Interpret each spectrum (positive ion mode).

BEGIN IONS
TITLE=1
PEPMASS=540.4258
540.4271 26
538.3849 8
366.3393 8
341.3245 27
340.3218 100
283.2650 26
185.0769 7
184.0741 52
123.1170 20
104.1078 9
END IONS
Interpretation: Fragments with one fitting formula: 123.1170 C9H15+, 104.1078 C5H14NO+. No confident formula. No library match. Eluted at 440 s.

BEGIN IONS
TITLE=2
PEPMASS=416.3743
416.3744 30 C24H50NO4+ (precursor)
312.2989 23
311.2950 100 C20H39O2+
150.1129 9 C6H16NO3+
133.1057 7
132.1023 92 C6H14NO2+
114.0916 8 C6H12NO+
88.0768 5 C4H10NO+
END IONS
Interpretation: [M+H]+ of C24H49NO4; a weak lead is CCCCCCCCCCCCCCCCCC(=O)OCCN(CCO)CCO or something close to it. Class: Fatty Acyls. (p = 0.63). Eluted at 441 s.
Possible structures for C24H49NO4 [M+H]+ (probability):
  CCCCCCCCCCCCCCCCCC(=O)OCCN(CCO)CCO, p=63%
  none of these, p=37%

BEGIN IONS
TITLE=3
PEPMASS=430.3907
430.3904 13 C25H52NO4+ (precursor)
312.2988 24
311.2954 100 C20H39O2+
END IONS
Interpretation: [M]+ of C25H52NO4; a weak lead is bis(2-hydroxyethyl)-methyl-(2-octadecanoyloxyethyl)azanium, CCCCCCCCCCCCCCCCCC(=O)OCC[N+](C)(CCO)CCO or something close to it. (p = 0.62). Eluted at 442 s.
Possible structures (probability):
  bis(2-hydroxyethyl)-methyl-(2-octadecanoyloxyethyl)azanium, CCCCCCCCCCCCCCCCCC(=O)OCC[N+](C)(CCO)CCO as [M]+, p=62%
  2-(2-prop-2-enoxyethoxy)ethyl octadecanoate, C=CCOCCOCCOC(=O)CCCCCCCCCCCCCCCCC as [M+NH4]+, p=4%
  2-[2-[2-(methylamino)ethoxy]ethoxy]ethyl octadecanoate, CCCCCCCCCCCCCCCCCC(=O)OCCOCCOCCNC as [M+H]+, p=3%
  none of these, p=31%

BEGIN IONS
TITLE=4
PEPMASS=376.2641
376.2638 47 C26H34NO+ (precursor)
185.1333 37 C14H17+
160.1208 21
159.1178 100 C12H15+
157.1027 21 C12H13+
145.1020 67 C11H13+
131.0858 53 C10H11+
119.0858 97 C9H11+
117.0705 57 C9H9+
86.0602 25 C4H8NO+
END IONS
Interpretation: C26H34NO+; most likely C26H33NO as [M+H]+. No structure assigned. (p = 0.87). Eluted at 445 s.

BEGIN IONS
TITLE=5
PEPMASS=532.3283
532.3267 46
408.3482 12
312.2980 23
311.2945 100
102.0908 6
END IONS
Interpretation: Candidate ion formulas, none certain: C30H46NO7+ (score 0.30, explains 73%). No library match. Eluted at 447 s.

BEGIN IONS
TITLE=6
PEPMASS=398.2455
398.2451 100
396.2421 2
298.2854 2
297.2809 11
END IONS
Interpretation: The ion is C26H33NNaO+. Another ion of the same compound would help confirm this. Eluted at 448 s.

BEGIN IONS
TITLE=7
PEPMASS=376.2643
376.2628 10 C26H34NO+ (precursor)
185.1338 15 C14H17+
159.1181 64 C12H15+
157.1009 8 C12H13+
146.1044 13
145.1018 100 C11H13+
131.0858 14 C10H11+
119.0857 76 C9H11+
117.0702 20 C9H9+
86.0611 21 C4H8NO+
END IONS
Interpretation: Ion formula probably C26H34NO+. (p = 0.58). Eluted at 450 s.

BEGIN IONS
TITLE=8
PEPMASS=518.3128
440.3627 4
439.3589 31
438.3564 100 C24H49NNaO4+ loss of SO3
312.3000 4
311.2961 15 C20H39O2+
132.1010 10
END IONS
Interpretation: C24H49NNaO7S+; most likely C24H49NO7S as [M+Na]+. No structure assigned. (p = 0.89). Eluted at 454 s.
Possible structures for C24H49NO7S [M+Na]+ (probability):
  CCCCCCCCCCCCCCCCCC(=O)OCCN(CCO)CCOS(=O)(=O)O (in silico), p=21%
  none of these, p=79%

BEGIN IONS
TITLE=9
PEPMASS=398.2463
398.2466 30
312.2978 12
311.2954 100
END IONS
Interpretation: The ion is C26H33NNaO+. Another ion of the same compound would help confirm this. Much of the strong signal is not assigned to this ion. Eluted at 459 s.

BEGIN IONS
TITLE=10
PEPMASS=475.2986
419.2371 6 C24H36O4P+ loss of C4H8
365.1772 5
364.1757 24
363.1733 100 C20H28O4P+
311.2929 11
308.1169 11 C16H21O4P+•
307.1096 96 C16H20O4P+
252.0518 11
251.0475 91 C12H12O4P+
184.0749 10
END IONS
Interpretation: C28H44O4P+; most likely C28H43O4P as [M+H]+. No structure assigned. (p = 0.90). Eluted at 466 s.
Possible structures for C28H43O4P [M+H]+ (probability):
  bis(2,4-ditert-butylphenyl) hydrogen phosphate, CC(C)(C)c1ccc(OP(=O)(O)Oc2ccc(C(C)(C)C)cc2C(C)(C)C)c(C(C)(C)C)c1, p=30%
  bis(2,6-ditert-butylphenyl) hydrogen phosphate, CC(C)(C)c1cccc(C(C)(C)C)c1OP(=O)(O)Oc1c(C(C)(C)C)cccc1C(C)(C)C, p=7%
  CC(C)(C)CC(C)(C)c1ccc(OP(=O)(O)Oc2ccc(C(C)(C)CC(C)(C)C)cc2)cc1, p=4%
  bis(3,5-ditert-butylphenyl) hydrogen phosphate, CC(C)(C)c1cc(OP(=O)(O)Oc2cc(C(C)(C)C)cc(C(C)(C)C)c2)cc(C(C)(C)C)c1, p=3%
  none of these, p=56%

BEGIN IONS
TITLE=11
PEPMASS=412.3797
412.3783 13 C25H50NO3+ (precursor)
312.2994 20
311.2952 100 C20H39O2+
END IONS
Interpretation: Ion formula probably C25H50NO3+. (p = 0.74). Eluted at 468 s.
Possible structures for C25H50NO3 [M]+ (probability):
  2-(4-methylmorpholin-4-ium-4-yl)ethyl octadecanoate, CCCCCCCCCCCCCCCCCC(=O)OCC[N+]1(C)CCOCC1, p=24%
  none of these, p=76%

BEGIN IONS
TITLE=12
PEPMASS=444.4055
444.4059 17 C26H54NO4+ (precursor)
326.3164 5
325.3122 16 C21H41O2+
312.2998 31
311.2954 100 C20H39O2+
END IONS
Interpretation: Ion formula probably C26H54NO4+. (p = 0.68). Eluted at 469 s.
Possible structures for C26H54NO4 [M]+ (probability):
  CCCCCCCCCCCCCCCCCC(=O)OCC[N+](C)(C)CCOCCO (in silico), p=11%
  none of these, p=89%

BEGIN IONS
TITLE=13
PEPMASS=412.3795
412.3794 15 C25H50NO3+ (precursor)
312.2997 21
311.2948 100 C20H39O2+
END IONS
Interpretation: Ion formula probably C25H50NO3+. (p = 0.74). Eluted at 471 s.
Possible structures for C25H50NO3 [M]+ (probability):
  2-(4-methylmorpholin-4-ium-4-yl)ethyl octadecanoate, CCCCCCCCCCCCCCCCCC(=O)OCC[N+]1(C)CCOCC1, p=24%
  none of these, p=76%

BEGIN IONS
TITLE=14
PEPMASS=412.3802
412.3772 16 C25H50NO3+ (precursor)
312.2989 23
311.2954 100 C20H39O2+
END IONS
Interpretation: Ion formula probably C25H50NO3+. (p = 0.74). Eluted at 473 s.
Possible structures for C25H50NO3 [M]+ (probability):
  2-(4-methylmorpholin-4-ium-4-yl)ethyl octadecanoate, CCCCCCCCCCCCCCCCCC(=O)OCC[N+]1(C)CCOCC1, p=24%
  none of these, p=76%

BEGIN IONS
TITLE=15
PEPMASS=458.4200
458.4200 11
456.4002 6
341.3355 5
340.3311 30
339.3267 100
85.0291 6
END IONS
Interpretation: Fragments with one fitting formula: 85.0291 C4H5O2+. Candidate ion formulas, none certain: C27H56NO4+ (score 0.20, explains 58%). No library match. Eluted at 486 s.

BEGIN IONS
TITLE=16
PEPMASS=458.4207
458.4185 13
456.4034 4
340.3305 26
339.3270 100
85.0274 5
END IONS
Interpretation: Candidate ion formulas, none certain: C27H56NO4+ (score 0.26, explains 55%). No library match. Eluted at 487 s.

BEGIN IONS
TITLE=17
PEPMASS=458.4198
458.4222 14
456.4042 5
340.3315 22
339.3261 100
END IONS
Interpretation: Candidate ion formulas, none certain: C27H56NO4+ (score 0.26, explains 56%). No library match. Eluted at 492 s.

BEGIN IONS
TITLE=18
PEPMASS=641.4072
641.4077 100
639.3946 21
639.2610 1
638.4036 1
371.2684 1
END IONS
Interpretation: Ion formula probably C36H58NaO8+. A better scan would help confirm this. Eluted at 502 s.

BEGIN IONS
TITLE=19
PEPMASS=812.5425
812.5425 27 C42H80NNaO10P+ (precursor)
754.4748 14 C39H72NaO10P+•
753.4659 30 C39H71NaO10P+ loss of C3H9N
630.4772 13
629.4760 31
627.5350 4
185.0774 6
184.0739 100
146.9823 6 C2H5NaO4P+
86.0973 4 C5H12N+
END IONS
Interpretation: Ion formula probably C42H80NNaO10P+. (p = 0.62). Eluted at 507 s.

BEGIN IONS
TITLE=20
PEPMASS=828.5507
828.5530 39 C46H80NNaO8P+ (precursor)
770.4839 19 C43H72NaO8P+•
769.4778 32 C43H71NaO8P+ loss of C3H9N
647.4895 6
646.4887 16
645.4840 39
623.5047 8
184.0738 100
146.9821 25 C2H5NaO4P+
86.0968 6 C5H12N+
END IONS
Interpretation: Ion formula probably C46H80NNaO8P+. (p = 0.89). Eluted at 519 s.

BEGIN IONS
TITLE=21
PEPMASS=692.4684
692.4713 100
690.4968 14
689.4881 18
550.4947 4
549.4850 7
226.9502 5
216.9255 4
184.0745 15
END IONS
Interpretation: Ion formula probably C39H67NO7P+. A better scan would help confirm this. Eluted at 521 s.

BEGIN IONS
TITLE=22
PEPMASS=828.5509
828.5510 54 C46H80NNaO8P+ (precursor)
770.4836 24
769.4792 47 C43H71NaO8P+ loss of C3H9N
647.4921 6
646.4894 24
645.4852 57
623.5016 15
184.0743 100
146.9820 33 C2H5NaO4P+
86.0969 10 C5H12N+
END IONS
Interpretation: Ion formula probably C46H80NNaO8P+. (p = 0.89). Eluted at 524 s.

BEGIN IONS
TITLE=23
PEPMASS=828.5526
828.5504 63 C46H80NNaO8P+ (precursor)
770.4814 18
769.4771 45 C43H71NaO8P+ loss of C3H9N
646.4889 26
645.4863 50
624.5082 5 C35H72NNaO4P+
623.5030 9
184.0742 100
146.9817 34 C2H5NaO4P+
86.0969 8 C5H12N+
END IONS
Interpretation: Ion formula probably C46H80NNaO8P+. (p = 0.89). Eluted at 525 s.

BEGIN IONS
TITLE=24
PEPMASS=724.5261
722.4951 18
721.9904 38
721.4893 43
668.4968 15
666.4797 25
542.4894 16
364.2613 26 C18H39NO4P+
362.2763 28
361.2737 100 C23H37O3+
279.2694 18 C19H35O+
END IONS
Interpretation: The ion is C41H75NO7P+. A better scan would help confirm this. (p = 0.97). Eluted at 532 s.

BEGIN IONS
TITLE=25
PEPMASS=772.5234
772.5200 20 C43H76NNaO7P+ (precursor)
770.4973 7
769.4896 9
729.4839 15 C41H71NaO7P+ loss of C2H5N
635.5431 7
631.5072 8
628.5442 9
361.2710 7 C21H38NaO3+
184.0741 100
164.0094 11 C2H8NNaO4P+
END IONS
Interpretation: Ion formula probably C43H76NNaO7P+. Another ion of the same compound would help confirm this. (p = 0.86). Eluted at 532 s.

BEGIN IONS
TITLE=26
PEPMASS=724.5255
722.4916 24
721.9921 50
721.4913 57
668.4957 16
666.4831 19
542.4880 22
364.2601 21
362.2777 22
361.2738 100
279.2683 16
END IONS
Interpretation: The ion is C41H75NO7P+. A better scan would help confirm this. Eluted at 533 s.

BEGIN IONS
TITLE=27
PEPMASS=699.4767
699.4764 57 C37H68N2O8P+ (precursor)
184.0732 100 C5H15NO4P+
END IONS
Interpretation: Ion formula probably C37H68N2O8P+. Eluted at 533 s.

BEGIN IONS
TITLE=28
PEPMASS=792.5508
737.4699 6
653.5377 12
652.5356 50
651.5320 100
613.4778 6 C39H66O3P+
611.4606 8 C39H64O3P+
605.5500 10 C39H73O4+
341.3012 7
184.0730 98 C5H15NO4P+
146.9821 5
END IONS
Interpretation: The ion is C45H79NO8P+. (p = 0.97). Eluted at 545 s.

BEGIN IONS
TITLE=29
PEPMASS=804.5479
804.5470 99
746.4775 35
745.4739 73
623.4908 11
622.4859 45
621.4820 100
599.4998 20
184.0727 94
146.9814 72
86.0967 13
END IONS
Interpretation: Neutral losses: C3H9N to 745.4739. Fragments with one fitting formula: 86.0967 C5H12N+. No confident formula. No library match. Eluted at 549 s.

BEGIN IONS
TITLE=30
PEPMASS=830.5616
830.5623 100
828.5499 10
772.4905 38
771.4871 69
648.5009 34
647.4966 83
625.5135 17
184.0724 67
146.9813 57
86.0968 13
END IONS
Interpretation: Neutral losses: C3H9N to 771.4871. Fragments with one fitting formula: 86.0968 C5H12N+. No confident formula. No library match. Eluted at 556 s.

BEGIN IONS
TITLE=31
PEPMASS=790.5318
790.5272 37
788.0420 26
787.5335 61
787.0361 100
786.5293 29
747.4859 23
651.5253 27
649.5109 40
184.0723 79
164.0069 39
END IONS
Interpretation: Ion formula probably C43H78NNaO8P+. A better scan would help confirm this. Eluted at 573 s.

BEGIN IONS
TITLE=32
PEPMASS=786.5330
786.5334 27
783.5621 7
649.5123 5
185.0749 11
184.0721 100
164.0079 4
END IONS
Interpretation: Ion formula probably C42H77NO10P+. A better scan would help confirm this. Eluted at 575 s.

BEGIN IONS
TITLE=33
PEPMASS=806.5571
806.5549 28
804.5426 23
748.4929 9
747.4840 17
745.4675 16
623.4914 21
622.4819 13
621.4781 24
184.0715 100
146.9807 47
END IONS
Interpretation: Neutral losses: C3H9N to 747.4840. No confident formula. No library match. Eluted at 580 s.

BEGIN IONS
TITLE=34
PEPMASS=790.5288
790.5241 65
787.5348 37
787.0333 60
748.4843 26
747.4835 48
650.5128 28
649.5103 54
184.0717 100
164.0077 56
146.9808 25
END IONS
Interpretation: Neutral losses: C3H6 to 748.4843, C2H8NO4P to 649.5103. No confident formula. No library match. Eluted at 581 s.

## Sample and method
Sample origin: Mus musculus
Mass spectrometer: impact
Preparation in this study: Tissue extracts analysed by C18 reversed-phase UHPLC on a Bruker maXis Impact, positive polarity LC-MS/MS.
Method: C18 RP-UHPLC positive maXis Impact
Material: uterus
Treatment: Trichomonas colonization
